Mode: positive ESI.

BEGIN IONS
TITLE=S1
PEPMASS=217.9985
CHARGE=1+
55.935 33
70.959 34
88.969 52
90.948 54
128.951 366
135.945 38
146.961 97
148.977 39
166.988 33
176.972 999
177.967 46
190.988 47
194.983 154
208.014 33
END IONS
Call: Reads as inorganic or metal-containing ion. Eluted at 8.7 min.

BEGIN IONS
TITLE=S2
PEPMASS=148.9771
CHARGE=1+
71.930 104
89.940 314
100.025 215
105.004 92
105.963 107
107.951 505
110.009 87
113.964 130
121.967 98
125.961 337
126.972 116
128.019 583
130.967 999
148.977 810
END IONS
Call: Reads as inorganic or metal-containing ion. Eluted at 8.7 min.

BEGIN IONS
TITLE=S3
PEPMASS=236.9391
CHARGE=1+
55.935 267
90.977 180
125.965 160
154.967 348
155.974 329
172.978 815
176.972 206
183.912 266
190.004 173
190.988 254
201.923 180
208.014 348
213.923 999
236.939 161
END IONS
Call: Reads as inorganic or metal-containing ion. Eluted at 8.7 min.

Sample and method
MS platform: Q Exactive
Study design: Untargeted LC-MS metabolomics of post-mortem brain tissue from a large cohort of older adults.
Run type: blank
Project: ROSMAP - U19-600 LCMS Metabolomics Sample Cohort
Keywords: brain
